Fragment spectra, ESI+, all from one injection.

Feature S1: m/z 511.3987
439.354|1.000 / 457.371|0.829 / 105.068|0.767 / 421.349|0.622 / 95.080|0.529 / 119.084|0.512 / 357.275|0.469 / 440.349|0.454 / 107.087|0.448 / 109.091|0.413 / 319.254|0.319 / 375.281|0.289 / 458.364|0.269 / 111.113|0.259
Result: Best ion formula, uncertain: C30H55O6+. Elutes at 19.5 min.

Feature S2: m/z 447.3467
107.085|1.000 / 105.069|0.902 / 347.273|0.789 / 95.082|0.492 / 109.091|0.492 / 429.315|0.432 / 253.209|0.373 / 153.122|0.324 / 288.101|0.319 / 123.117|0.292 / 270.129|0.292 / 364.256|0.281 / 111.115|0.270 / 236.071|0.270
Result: By mass alone: 123.117 C9H15+, 111.115 C8H15+. No formula scored well. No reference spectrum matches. Elutes at 19.8 min.

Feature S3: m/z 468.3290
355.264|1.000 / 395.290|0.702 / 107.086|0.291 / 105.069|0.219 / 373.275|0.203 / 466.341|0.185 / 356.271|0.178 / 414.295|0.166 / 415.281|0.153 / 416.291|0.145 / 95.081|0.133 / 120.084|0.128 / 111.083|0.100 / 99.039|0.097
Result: Losses from the precursor: 3 H2O to 414.295. By mass alone: 107.086 C8H11+. No formula scored well. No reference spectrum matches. Elutes at 19.8 min.

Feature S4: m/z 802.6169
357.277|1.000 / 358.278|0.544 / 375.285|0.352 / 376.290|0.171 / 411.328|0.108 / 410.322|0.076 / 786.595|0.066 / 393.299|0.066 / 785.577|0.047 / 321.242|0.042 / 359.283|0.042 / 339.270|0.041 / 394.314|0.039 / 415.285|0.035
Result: Best ion formula, uncertain: C48H84NO8+. Another ion of the same compound would help confirm this. Elutes at 19.9 min.
Annotated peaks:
321.242 C20H33O3+
339.270 C24H35O+
357.277 C24H37O2+
375.285 C24H39O3+
393.299 C24H41O4+
410.322 C24H44NO4+
411.328 C28H43O2+

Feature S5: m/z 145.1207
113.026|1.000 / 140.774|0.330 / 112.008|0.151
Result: Best ion formula, uncertain: C8H17O2+. This scan alone may not settle the call. Much of the strong signal is not assigned to this ion. Elutes at 20.0 min.

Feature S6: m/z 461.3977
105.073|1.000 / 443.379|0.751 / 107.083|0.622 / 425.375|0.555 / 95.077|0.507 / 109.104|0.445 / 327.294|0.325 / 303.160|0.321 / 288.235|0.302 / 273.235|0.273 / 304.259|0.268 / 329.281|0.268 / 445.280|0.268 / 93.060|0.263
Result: Best ion formula, uncertain: C30H53O3+. Much of the strong signal is not assigned to this ion. Elutes at 20.2 min.

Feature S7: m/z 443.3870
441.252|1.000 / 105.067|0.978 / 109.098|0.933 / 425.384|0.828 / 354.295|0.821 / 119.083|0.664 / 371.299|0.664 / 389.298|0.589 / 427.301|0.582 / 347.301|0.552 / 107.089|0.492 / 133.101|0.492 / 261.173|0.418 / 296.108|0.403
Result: Best ion formula, uncertain: C30H51O2+. Another ion of the same compound would help confirm this. Much of the strong signal is not assigned to this ion. Elutes at 20.3 min.

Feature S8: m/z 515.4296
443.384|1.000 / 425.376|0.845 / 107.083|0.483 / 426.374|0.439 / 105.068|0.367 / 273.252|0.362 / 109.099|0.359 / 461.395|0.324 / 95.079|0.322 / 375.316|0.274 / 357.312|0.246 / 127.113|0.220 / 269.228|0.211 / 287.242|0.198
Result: Losses from the precursor: 3 H2O to 461.395. No formula scored well. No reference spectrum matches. Elutes at 20.3 min.

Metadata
Organism or sample type: Bacteria (unidentified marine isolate)
Mass spectrometer: micrOTOF-Q II
Extract: ethyl acetate
Insecticidal activity class: C
Method: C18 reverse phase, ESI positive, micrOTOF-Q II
Medium: A1 liquid medium
Material: bacterial culture extract
Dataset: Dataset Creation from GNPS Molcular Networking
